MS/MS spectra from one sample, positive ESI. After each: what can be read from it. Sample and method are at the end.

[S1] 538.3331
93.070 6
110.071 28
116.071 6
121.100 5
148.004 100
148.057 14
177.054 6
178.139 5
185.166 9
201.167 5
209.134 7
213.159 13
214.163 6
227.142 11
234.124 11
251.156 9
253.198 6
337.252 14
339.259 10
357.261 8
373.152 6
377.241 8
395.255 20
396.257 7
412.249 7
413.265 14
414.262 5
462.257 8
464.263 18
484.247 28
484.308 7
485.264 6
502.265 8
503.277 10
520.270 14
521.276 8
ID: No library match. No formula scored well. Low-mass fragments fit 116.071 C5H10NO2+, 93.070 C7H9+. Retention 295 s.

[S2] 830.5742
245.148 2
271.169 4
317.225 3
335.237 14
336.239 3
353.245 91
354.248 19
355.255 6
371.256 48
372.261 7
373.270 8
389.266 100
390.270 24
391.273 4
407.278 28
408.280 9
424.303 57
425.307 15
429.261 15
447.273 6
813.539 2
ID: Likely 3-alpha-7-beta-12-keto, CC(CCC(=O)O)C1CCC2C3C(O)CC4CC(O)CCC4(C)C3CC(=O)C12C (C24H38O5, [2M+NH4]+). Class: Steroids and steroid derivatives. This ion alone may not settle the call. Confidence 0.70. Retention 307 s.
Peak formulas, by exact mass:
  271.169 C18H23O2+
  335.237 C24H31O+
  353.245 C24H33O2+
  389.266 C24H37O4+
  407.278 C24H39O5+
  447.273 C26H39O6+

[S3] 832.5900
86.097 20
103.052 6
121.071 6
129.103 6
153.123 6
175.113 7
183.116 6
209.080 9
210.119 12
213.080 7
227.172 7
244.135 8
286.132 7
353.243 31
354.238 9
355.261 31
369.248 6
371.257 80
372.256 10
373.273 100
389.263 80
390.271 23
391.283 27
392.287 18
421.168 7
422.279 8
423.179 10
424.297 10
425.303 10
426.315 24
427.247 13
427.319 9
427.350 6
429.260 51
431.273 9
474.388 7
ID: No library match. No formula scored well. Low-mass fragments fit 129.103 C6H13N2O+, 86.097 C5H12N+. Retention 313 s.

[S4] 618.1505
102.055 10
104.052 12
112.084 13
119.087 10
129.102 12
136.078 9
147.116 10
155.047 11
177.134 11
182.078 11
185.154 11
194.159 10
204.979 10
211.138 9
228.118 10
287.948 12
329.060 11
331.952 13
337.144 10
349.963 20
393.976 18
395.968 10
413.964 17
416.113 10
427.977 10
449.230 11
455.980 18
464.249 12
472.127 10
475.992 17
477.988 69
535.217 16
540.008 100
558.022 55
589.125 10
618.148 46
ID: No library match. No formula scored well. Low-mass fragments fit 147.116 C11H15+, 129.102 C6H13N2O+, 102.055 C4H8NO2+. Retention 316 s.

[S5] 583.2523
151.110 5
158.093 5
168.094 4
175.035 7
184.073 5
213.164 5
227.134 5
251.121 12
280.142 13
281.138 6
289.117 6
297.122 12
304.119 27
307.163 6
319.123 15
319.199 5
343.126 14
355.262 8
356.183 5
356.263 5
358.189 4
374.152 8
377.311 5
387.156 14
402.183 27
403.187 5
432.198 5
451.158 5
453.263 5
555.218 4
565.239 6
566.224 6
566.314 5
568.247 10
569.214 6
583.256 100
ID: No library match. Ranked ion formulas (unconfirmed): C31H40N2O7P+ (89% of fragment height); C32H40ClN2O6+ (85% of fragment height). Retention 330 s.

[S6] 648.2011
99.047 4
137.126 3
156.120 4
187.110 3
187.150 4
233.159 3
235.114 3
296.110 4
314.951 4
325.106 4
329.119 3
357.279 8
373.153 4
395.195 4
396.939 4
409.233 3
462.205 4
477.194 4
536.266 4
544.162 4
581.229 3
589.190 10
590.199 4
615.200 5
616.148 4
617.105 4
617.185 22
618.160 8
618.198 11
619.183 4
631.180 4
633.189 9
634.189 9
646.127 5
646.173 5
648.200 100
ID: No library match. No formula scored well. Losses from the precursor: NH3 to 631.180, CH2O to 618.198. Retention 338 s.

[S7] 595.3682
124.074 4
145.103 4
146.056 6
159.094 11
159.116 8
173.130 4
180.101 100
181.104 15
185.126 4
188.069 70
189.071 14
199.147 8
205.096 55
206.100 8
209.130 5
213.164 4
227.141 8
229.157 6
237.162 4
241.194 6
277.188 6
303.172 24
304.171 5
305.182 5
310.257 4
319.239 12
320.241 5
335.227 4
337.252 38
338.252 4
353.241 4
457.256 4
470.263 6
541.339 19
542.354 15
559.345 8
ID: Tentatively Trp-CA, CC(CCC(=O)NC(Cc1c[nH]c2ccccc12)C(=O)O)C1CCC2C3C(O)CC4CC(O)CCC4(C)C3CC(O)C12C (C35H50N2O6, [M+H]+). Class: Steroids and steroid derivatives. Confidence 0.56. Retention 341 s.
Candidates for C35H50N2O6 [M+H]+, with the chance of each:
  Trp-CA, CC(CCC(=O)NC(Cc1c[nH]c2ccccc12)C(=O)O)C1CCC2C3C(O)CC4CC(O)CCC4(C)C3CC(O)C12C: 0.56
  none of these: 0.44
Peak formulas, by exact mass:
  159.116 C12H15+
  180.101 C10H14NO2+
  188.069 C11H10NO2+
  199.147 C15H19+
  205.096 C11H13N2O2+
  213.164 C16H21+
  229.157 C16H21O+
  241.194 C18H25+
  303.172 C17H23N2O3+
  304.171 C21H22NO+
  319.239 C19H31N2O2+
  337.252 C24H33O+

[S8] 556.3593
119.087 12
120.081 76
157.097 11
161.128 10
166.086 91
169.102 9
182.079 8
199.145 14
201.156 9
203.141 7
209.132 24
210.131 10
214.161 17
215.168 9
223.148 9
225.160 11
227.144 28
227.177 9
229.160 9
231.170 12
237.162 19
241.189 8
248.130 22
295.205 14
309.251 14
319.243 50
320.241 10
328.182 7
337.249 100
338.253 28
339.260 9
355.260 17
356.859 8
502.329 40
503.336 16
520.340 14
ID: Likely Phe-CA, CC(CCC(=O)NC(Cc1ccccc1)C(=O)O)C1CCC2C3C(O)CC4CC(O)CCC4(C)C3CC(O)C12C (C33H49NO6, [M+H]+). Class: Steroids and steroid derivatives. Confidence 0.77. Retention 344 s.
Candidates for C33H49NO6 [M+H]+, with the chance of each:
  Phe-CA, CC(CCC(=O)NC(Cc1ccccc1)C(=O)O)C1CCC2C3C(O)CC4CC(O)CCC4(C)C3CC(O)C12C: 0.77
  none of these: 0.23
Peak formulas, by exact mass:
  120.081 C8H10N+ phenylalanine immonium
  166.086 C9H12NO2+ from *NC(Cc1ccccc1)C(=O)O
  169.102 C13H13+
  209.132 C16H17+
  223.148 C17H19+
  227.144 C16H19O+
  229.160 C16H21O+
  295.205 C21H27O+
  319.243 C24H31+
  320.241 C16H34NO5+
  503.336 C30H47O6+ loss of C3H3N
  520.340 C33H46NO4+ loss of 2 H2O

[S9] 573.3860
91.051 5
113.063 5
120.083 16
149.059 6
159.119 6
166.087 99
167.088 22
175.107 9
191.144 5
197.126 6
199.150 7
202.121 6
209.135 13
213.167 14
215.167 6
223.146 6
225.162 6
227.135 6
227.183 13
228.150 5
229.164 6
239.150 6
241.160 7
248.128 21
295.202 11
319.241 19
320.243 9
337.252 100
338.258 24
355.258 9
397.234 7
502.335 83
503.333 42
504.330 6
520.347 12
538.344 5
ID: Tentatively Phe-CA, CC(CCC(=O)NC(Cc1ccccc1)C(=O)O)C1CCC2C3C(O)CC4CC(O)CCC4(C)C3CC(O)C12C (C33H49NO6, [M+NH4]+). Class: Steroids and steroid derivatives. Confidence 0.55. Retention 345 s.
Candidates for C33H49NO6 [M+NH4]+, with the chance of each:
  Phe-CA, CC(CCC(=O)NC(Cc1ccccc1)C(=O)O)C1CCC2C3C(O)CC4CC(O)CCC4(C)C3CC(O)C12C: 0.55
  none of these: 0.45
Peak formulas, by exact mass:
  91.051 C2H7N2O2+
  149.059 C9H9O2+
  166.087 C9H12NO2+
  175.107 C7H15N2O3+
  191.144 C13H19O+
  239.150 C10H23O6+
  241.160 C17H21O+
  248.128 C14H18NO3+
  295.202 C16H27N2O3+
  319.241 C24H31+
  337.252 C24H33O+
  355.258 C19H35N2O4+
  397.234 C20H33N2O6+
  504.330 C29H46NO6+ loss of C4H7N

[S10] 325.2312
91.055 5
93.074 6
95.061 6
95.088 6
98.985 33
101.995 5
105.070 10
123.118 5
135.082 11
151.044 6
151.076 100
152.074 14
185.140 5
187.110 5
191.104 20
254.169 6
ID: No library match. No formula scored well. Low-mass fragments fit 105.070 C8H9+, 95.061 C5H7N2+. Retention 347 s.

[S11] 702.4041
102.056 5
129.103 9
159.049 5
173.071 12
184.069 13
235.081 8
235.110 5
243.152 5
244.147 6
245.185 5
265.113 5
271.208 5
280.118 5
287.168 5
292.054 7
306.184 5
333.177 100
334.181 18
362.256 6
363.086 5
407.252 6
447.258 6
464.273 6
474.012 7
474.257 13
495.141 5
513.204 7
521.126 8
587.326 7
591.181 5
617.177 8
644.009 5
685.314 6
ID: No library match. No formula scored well. Low-mass fragments fit 129.103 C6H13N2O+, 102.056 C4H8NO2+. Retention 357 s.

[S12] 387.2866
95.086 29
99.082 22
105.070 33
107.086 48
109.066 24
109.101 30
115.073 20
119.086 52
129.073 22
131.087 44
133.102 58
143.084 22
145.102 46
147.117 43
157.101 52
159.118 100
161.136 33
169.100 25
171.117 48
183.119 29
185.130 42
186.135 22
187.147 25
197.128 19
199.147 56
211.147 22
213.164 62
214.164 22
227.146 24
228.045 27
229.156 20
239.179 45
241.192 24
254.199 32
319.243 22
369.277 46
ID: Composition C25H39O3+; not identified further. Class: Steroids and steroid derivatives. Confidence 1.00. Retention 367 s.
Peak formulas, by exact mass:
  95.086 C7H11+
  105.070 C8H9+
  107.086 C8H11+
  109.066 C7H9O+
  109.101 C8H13+
  119.086 C9H11+
  133.102 C10H13+
  145.102 C11H13+
  147.117 C11H15+
  157.101 C12H13+
  171.117 C13H15+
  187.147 C14H19+
  199.147 C15H19+
  213.164 C16H21+
  239.179 C18H23+
  319.243 C24H31+ loss of CH8O3
  369.277 C25H37O2+ loss of H2O

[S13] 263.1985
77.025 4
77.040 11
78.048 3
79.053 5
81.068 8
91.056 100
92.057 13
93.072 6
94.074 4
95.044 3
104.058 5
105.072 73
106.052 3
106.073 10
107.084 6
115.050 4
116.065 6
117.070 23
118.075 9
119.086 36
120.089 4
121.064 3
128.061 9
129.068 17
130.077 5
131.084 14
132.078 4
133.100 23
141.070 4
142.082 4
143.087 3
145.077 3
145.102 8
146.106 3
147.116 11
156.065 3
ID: Composition C17H27O2+; not identified further. Some main peaks are unassigned, so the spectrum may be mixed. Retention 377 s.

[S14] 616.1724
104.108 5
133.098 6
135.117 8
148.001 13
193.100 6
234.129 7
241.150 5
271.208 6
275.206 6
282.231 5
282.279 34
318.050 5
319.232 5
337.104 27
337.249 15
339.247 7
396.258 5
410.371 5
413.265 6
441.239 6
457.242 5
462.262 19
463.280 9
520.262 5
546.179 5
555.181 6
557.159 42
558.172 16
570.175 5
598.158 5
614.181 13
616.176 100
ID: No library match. No formula scored well. Low-mass fragments fit 135.117 C10H15+, 104.108 C5H14NO+. Retention 379 s.

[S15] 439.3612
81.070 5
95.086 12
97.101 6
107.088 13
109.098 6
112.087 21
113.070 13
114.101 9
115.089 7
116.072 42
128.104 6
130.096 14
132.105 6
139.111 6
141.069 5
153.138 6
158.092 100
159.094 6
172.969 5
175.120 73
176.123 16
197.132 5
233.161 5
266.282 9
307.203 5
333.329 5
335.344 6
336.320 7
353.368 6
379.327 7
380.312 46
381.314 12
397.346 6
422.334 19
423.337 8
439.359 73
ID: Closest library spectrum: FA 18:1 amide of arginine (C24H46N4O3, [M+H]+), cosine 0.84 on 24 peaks; too weak to name it. Ranked ion formulas (unconfirmed): C24H47N4O3+ (48% of fragment height). Top candidate: [M+H]+ of C24H46N4O3. Assuming C24H47N4O3+: assigned ions: 335.344 C22H43N2+, 233.161 C9H21N4O3+, 197.132 C15H17+, 175.120 C6H15N4O2+, 158.092 C6H12N3O2+, 153.138 C9H17N2+, 141.069 C11H9+, 139.111 C9H15O+, 113.070 C5H9N2O+, 112.087 C5H10N3+, 97.101 C7H13+, 95.086 C7H11+, 81.070 C6H9+. Retention 401 s.

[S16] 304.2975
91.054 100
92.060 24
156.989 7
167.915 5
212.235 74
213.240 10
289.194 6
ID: Composition C21H38N+; not identified further. This scan alone may not settle the call. Retention 402 s.

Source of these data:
Species: Mus musculus
Acquired on: maXis 4G
Material: ileum
Treatment: vehicle
Extract: methanol-water (7:3)
Project: Bile acids gavage experiment
Keywords: bile acids, mice
MassIVE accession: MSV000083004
